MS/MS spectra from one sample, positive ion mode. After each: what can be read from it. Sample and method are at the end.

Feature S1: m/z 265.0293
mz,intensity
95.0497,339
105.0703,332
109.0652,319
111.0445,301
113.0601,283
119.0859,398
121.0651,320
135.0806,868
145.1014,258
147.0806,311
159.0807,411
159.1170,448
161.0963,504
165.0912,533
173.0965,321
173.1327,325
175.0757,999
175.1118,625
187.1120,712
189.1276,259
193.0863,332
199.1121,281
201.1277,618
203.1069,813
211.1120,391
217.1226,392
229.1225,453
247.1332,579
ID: Small ions: 95.0497 C6H7O+. No confident formula. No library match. Retention 591 s.

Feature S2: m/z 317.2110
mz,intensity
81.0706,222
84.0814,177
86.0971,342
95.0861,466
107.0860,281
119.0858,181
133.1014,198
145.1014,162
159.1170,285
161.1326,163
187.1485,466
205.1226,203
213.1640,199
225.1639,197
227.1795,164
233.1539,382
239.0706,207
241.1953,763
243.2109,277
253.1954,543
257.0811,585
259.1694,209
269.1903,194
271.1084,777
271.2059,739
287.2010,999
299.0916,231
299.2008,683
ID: Precursor loses H2O to 299.2008, CH2O to 287.2010, CH2O2 to 271.2059, CH2O2 + H2O to 253.1954. Small ions: 161.1326 C12H17+, 159.1170 C12H15+, 145.1014 C11H13+, 133.1014 C10H13+, 119.0858 C9H11+, 107.0860 C8H11+, 95.0861 C7H11+, 86.0971 C5H12N+, 84.0814 C5H10N+, 81.0706 C6H9+. No confident formula. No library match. Retention 596 s.

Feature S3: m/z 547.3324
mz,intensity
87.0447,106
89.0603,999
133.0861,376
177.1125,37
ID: [M+H]+ of C24H50O13, probably dodecaethylene glycol, OCCOCCOCCOCCOCCOCCOCCOCCOCCOCCOCCOCCO. Confidence 0.84. Retention 595 s.
Structure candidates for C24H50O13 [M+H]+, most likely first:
dodecaethylene glycol, OCCOCCOCCOCCOCCOCCOCCOCCOCCOCCOCCOCCO 0.84
other 0.16
Annotated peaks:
133.0861 C6H13O3+ (piece *CCOCCOCCO)
89.0603 C4H9O2+ (piece *CCOCCO)
87.0447 C4H7O2+

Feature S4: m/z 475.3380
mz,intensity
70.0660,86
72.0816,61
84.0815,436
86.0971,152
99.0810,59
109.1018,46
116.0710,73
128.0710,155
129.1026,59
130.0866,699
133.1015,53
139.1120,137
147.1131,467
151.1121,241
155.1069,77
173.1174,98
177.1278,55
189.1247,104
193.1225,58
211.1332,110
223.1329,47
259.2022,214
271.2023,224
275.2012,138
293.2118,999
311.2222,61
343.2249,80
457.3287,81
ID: Tentative composition C24H47N2O7+. Confidence 0.59. Retention 595 s.
Annotated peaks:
457.3287 C24H45N2O6+ (loss of H2O)
343.2249 C17H31N2O5+ (loss of C7H16O2)
311.2222 C18H31O4+ (loss of C6H16N2O3)
271.2023 C14H27N2O3+
259.2022 C13H27N2O3+
223.1329 C13H19O3+
211.1332 C12H19O3+
193.1225 C12H17O2+
189.1247 C8H17N2O3+
177.1278 C12H17O+
173.1174 C9H17O3+
155.1069 C9H15O2+
151.1121 C10H15O+
147.1131 C6H15N2O2+
139.1120 C9H15O+
133.1015 C10H13+
130.0866 C6H12NO2+
129.1026 C6H13N2O+
128.0710 C6H10NO2+
116.0710 C5H10NO2+
109.1018 C8H13+
99.0810 C6H11O+
86.0971 C5H12N+
84.0815 C5H10N+
72.0816 C4H10N+
70.0660 C4H8N+

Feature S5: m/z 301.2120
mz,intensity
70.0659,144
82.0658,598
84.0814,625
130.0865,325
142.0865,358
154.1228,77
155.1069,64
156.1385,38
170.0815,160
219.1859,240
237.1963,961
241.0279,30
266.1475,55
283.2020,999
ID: Tentative composition C15H29N2O4+. A better scan would help confirm this. Confidence 0.78. Retention 595 s.
Annotated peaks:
283.2020 C15H27N2O3+ (loss of H2O)
237.1963 C14H25N2O+ (loss of CH2O2 + H2O)
219.1859 C14H23N2+ (loss of CH6O4)
170.0815 C8H12NO3+ (loss of C7H17NO)
155.1069 C9H15O2+ (loss of C6H14N2O2)
154.1228 C9H16NO+ (loss of C6H13NO3)
142.0865 C7H12NO2+ (loss of C8H17NO2)
130.0865 C6H12NO2+ (loss of C9H17NO2)
84.0814 C5H10N+
82.0658 C5H8N+
70.0659 C4H8N+

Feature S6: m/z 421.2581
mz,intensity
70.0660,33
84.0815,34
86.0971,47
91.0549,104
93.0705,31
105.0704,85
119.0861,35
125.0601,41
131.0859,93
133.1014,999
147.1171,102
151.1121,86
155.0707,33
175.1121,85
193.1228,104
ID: Tentative composition C24H37O6+. Confidence 0.76. Retention 589 s.
Structure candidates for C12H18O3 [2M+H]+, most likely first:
Jasmonic acid, CCC=CCC1C(=O)CCC1CC(=O)O 0.30
other 0.70
Annotated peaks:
193.1228 C12H17O2+
175.1121 C12H15O+
151.1121 C10H15O+
147.1171 C11H15+
133.1014 C10H13+
131.0859 C10H11+
125.0601 C7H9O2+
105.0704 C8H9+
91.0549 C7H7+

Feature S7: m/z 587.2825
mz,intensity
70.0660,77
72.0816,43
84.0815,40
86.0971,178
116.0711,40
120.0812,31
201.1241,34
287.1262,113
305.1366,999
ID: Small ions: 86.0971 C5H12N+, 70.0660 C4H8N+. No confident formula. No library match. Retention 592 s.

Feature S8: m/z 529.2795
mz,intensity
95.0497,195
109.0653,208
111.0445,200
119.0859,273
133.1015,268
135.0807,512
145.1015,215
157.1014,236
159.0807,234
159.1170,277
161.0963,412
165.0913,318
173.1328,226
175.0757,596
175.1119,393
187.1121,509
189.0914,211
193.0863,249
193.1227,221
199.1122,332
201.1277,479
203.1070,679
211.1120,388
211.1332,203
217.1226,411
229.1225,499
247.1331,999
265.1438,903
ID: The ion at 265.1438 would be the monomer if this is a proton-bound dimer. Small ions: 173.1328 C13H17+, 159.1170 C12H15+, 157.1014 C12H13+, 145.1015 C11H13+, 133.1015 C10H13+, 119.0859 C9H11+, 109.0653 C7H9O+, 95.0497 C6H7O+. No confident formula. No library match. Retention 590 s.

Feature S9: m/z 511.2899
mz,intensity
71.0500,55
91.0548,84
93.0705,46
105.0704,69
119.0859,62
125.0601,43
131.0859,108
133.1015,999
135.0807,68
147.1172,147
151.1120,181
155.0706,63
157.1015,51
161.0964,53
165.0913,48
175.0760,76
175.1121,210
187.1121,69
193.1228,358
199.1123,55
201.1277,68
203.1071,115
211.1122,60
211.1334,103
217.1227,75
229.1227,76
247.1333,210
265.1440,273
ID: Tentative composition C27H43O9+. Confidence 0.56. Retention 590 s.
Annotated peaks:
265.1440 C15H21O4+
247.1333 C15H19O3+
229.1227 C15H17O2+
217.1227 C14H17O2+
211.1334 C12H19O3+
211.1122 C15H15O+
203.1071 C13H15O2+
201.1277 C14H17O+
199.1123 C14H15O+
193.1228 C12H17O2+
187.1121 C13H15O+
175.1121 C12H15O+
175.0760 C11H11O2+
165.0913 C10H13O2+
161.0964 C11H13O+
157.1015 C12H13+
155.0706 C8H11O3+
151.1120 C10H15O+
147.1172 C11H15+
135.0807 C9H11O+
133.1015 C10H13+
131.0859 C10H11+
125.0601 C7H9O2+
119.0859 C9H11+
105.0704 C8H9+
93.0705 C7H9+
91.0548 C7H7+
71.0500 C4H7O+

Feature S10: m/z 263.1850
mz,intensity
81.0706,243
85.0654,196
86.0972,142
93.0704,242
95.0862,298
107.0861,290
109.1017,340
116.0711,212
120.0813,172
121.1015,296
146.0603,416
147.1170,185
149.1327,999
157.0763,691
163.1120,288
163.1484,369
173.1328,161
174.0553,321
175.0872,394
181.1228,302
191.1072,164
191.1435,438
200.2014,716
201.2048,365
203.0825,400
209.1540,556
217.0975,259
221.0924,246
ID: Precursor loses 3 H2O to 209.1540. Small ions: 173.1328 C13H17+, 163.1484 C12H19+, 149.1327 C11H17+, 121.1015 C9H13+, 109.1017 C8H13+, 107.0861 C8H11+, 95.0862 C7H11+, 93.0704 C7H9+, 86.0972 C5H12N+, 85.0654 C5H9O+, 81.0706 C6H9+. No confident formula. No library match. Retention 593 s.

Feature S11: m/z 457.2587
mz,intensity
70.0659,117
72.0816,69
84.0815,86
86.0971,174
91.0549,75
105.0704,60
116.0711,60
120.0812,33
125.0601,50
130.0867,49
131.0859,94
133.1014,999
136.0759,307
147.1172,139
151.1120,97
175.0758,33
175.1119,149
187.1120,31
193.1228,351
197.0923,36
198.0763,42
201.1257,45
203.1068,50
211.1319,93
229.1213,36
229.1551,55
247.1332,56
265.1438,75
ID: Small ions: 147.1172 C11H15+, 133.1014 C10H13+, 131.0859 C10H11+, 116.0711 C5H10NO2+, 105.0704 C8H9+, 91.0549 C7H7+, 86.0971 C5H12N+, 84.0815 C5H10N+, 72.0816 C4H10N+, 70.0659 C4H8N+. No confident formula. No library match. Retention 591 s.

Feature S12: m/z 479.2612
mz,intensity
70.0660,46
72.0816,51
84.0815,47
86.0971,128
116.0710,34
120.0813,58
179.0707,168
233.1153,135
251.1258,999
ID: Small ions: 120.0813 C8H10N+, 86.0971 C5H12N+, 72.0816 C4H10N+. No confident formula. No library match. Retention 589 s.

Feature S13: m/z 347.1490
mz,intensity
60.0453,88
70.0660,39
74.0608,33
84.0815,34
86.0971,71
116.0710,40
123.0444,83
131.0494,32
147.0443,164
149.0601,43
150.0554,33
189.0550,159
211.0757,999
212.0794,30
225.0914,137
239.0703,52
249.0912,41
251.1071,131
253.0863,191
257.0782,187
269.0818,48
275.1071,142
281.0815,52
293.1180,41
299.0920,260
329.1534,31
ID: Ion C19H23O6+, likely [M+H]+ of C19H22O6; structure open. Confidence 0.78. Retention 595 s.
Structure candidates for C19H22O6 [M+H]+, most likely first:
Oc1ccc2cc1-c1cc(ccc1O)CC(O)C(O)CC(O)C(O)C2 0.08
1,2,2,5,6-pentamethoxy-9,10-dihydrophenanthren-3-one, COC1=C2CCc3ccc(OC)c(OC)c3C2=CC(=O)C1(OC)OC 0.04
Oc1ccc2cc1-c1cc(ccc1O)CC(O)C(O)C(O)CC(O)C2 0.03
other 0.85
Annotated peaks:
299.0920 C17H15O5+ (loss of C2H8O)
293.1180 C19H17O3+ (loss of 3 H2O)
281.0815 C17H13O4+ (loss of C2H10O2)
275.1071 C19H15O2+ (loss of H8O4)
269.0818 C16H13O4+ (loss of C3H10O2)
253.0863 C16H13O3+ (loss of C3H10O3)
251.1071 C17H15O2+ (loss of C2H8O4)
249.0912 C17H13O2+ (loss of C2H10O4)
225.0914 C15H13O2+ (loss of C4H10O4)
211.0757 C14H11O2+ (loss of C5H12O4)
189.0550 C11H9O3+ (loss of C8H14O3)
149.0601 C9H9O2+ (loss of C10H14O4)
147.0443 C9H7O2+
123.0444 C7H7O2+

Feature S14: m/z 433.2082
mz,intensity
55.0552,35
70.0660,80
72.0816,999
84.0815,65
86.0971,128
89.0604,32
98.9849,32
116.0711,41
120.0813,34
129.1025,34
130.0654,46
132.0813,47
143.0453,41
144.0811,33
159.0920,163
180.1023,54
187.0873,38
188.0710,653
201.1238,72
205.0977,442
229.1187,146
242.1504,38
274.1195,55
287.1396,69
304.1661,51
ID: [M+H]+ of C21H28N4O6; a weak lead is CC(C)C(N)C(=O)NC(CCC(=O)O)C(=O)NC(Cc1c[nH]c2ccccc12)C(=O)O or something close to it. Class: Polypeptides. Confidence 0.52. Retention 596 s.
Structure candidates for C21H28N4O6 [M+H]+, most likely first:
CC(C)C(N)C(=O)NC(CCC(=O)O)C(=O)NC(Cc1c[nH]c2ccccc12)C(=O)O 0.18
CC(C)C(NC(=O)C(N)CCC(=O)O)C(=O)NC(Cc1c[nH]c2ccccc12)C(=O)O 0.07
other 0.75
Annotated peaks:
304.1661 C16H22N3O3+ (loss of C5H7NO3)
287.1396 C16H19N2O3+ (loss of C5H10N2O3)
274.1195 C14H16N3O3+ (loss of C7H13NO3)
229.1187 C10H17N2O4+
205.0977 C11H13N2O2+
201.1238 C9H17N2O3+
188.0710 C11H10NO2+
180.1023 C10H14NO2+
159.0920 C10H11N2+
143.0453 C5H7N2O3+
132.0813 C9H10N+
130.0654 C9H8N+
116.0711 C5H10NO2+
86.0971 C5H12N+
84.0815 C5H10N+
72.0816 C4H10N+
70.0660 C4H8N+

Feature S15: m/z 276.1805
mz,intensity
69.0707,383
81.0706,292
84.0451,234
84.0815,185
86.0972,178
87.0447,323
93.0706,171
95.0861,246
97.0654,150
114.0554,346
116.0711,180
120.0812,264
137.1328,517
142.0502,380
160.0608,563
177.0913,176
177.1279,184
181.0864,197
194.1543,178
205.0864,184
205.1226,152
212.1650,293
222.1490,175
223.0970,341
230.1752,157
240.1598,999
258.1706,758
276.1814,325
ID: Ion C13H26NO5+, likely [M+H]+ of C13H25NO5; structure open. Confidence 0.80. Retention 596 s.
Annotated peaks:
276.1814 C13H26NO5+ precursor
258.1706 C13H24NO4+ (loss of H2O)
240.1598 C13H22NO3+ (loss of 2 H2O)
230.1752 C12H24NO3+ (loss of CH2O2)
222.1490 C13H20NO2+ (loss of 3 H2O)
212.1650 C12H22NO2+ (loss of CH2O2 + H2O)
205.1226 C13H17O2+ (loss of H9NO3)
194.1543 C12H20NO+ (loss of CH6O4)
181.0864 C10H13O3+ (loss of C3H13NO2)
177.1279 C12H17O+ (loss of CH9NO4)
177.0913 C11H13O2+ (loss of C2H13NO3)
160.0608 C6H10NO4+ (loss of C7H16O)
142.0502 C6H8NO3+ (loss of C7H18O2)
137.1328 C10H17+ (loss of C3H9NO5)
120.0812 C8H10N+ (loss of C5H16O5)
116.0711 C5H10NO2+ (loss of C8H16O3)
114.0554 C5H8NO2+ (loss of C8H18O3)
97.0654 C6H9O+ (loss of C7H17NO4)
95.0861 C7H11+ (loss of C6H15NO5)
93.0706 C7H9+ (loss of C6H17NO5)
87.0447 C4H7O2+ (loss of C9H19NO3)
86.0972 C5H12N+ (loss of C8H14O5)
84.0815 C5H10N+ (loss of C8H16O5)
84.0451 C4H6NO+ (loss of C9H20O4)
81.0706 C6H9+ (loss of C7H17NO5)
69.0707 C5H9+

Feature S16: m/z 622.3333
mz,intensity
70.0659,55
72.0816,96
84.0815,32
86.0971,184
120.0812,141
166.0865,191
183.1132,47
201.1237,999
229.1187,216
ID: Small ions: 120.0812 C8H10N+, 86.0971 C5H12N+, 72.0816 C4H10N+, 70.0659 C4H8N+. No confident formula. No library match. Retention 589 s.

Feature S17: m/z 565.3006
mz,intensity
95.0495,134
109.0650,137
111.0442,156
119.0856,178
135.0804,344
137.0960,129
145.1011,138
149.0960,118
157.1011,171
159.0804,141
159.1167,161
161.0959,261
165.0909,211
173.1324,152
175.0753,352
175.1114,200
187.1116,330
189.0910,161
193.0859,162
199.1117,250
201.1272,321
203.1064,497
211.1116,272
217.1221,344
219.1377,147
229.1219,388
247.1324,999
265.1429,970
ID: Tentative composition C30H45O10+. Confidence 0.51. Retention 590 s.
Annotated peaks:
211.1116 C15H15O+
199.1117 C14H15O+
193.0859 C11H13O3+
189.0910 C12H13O2+
187.1116 C13H15O+
175.0753 C11H11O2+
173.1324 C13H17+
165.0909 C10H13O2+
161.0959 C11H13O+
159.1167 C12H15+
159.0804 C11H11O+
157.1011 C12H13+
149.0960 C10H13O+
145.1011 C11H13+
137.0960 C9H13O+
135.0804 C9H11O+
119.0856 C9H11+
111.0442 C6H7O2+
109.0650 C7H9O+
95.0495 C6H7O+

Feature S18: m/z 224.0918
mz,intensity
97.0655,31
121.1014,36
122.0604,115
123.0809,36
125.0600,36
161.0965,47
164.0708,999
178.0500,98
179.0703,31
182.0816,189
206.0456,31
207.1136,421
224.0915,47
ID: Ion C11H14NO4+, likely [M+H]+ of C11H13NO4; structure open. A better scan would help confirm this. Confidence 0.77. Retention 596 s.
Annotated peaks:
224.0915 C11H14NO4+ precursor
182.0816 C9H12NO3+ (loss of C2H2O)
178.0500 C9H8NO3+ (loss of C2H6O)
164.0708 C9H10NO2+ (loss of C2H4O2)
122.0604 C7H8NO+ (loss of C4H6O3)

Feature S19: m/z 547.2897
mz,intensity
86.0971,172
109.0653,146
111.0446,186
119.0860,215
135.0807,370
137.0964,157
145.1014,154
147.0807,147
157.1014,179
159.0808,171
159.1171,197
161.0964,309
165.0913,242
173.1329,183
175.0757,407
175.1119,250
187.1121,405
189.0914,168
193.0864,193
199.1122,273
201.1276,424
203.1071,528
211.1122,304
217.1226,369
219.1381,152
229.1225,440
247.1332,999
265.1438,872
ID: Small ions: 173.1329 C13H17+, 159.1171 C12H15+, 157.1014 C12H13+, 145.1014 C11H13+, 119.0860 C9H11+, 111.0446 C6H7O2+, 109.0653 C7H9O+, 86.0971 C5H12N+. No confident formula. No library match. Retention 591 s.

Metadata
Source: Mus musculus
Acquired on: Q-Exactive
Study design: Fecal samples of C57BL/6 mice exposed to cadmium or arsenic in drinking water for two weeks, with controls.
Medium: drinking water
Strain: C57BL/6
Time: 2 weeks exposure
Method: nanoLC Q-Exactive positive DDA
Material: feces
Data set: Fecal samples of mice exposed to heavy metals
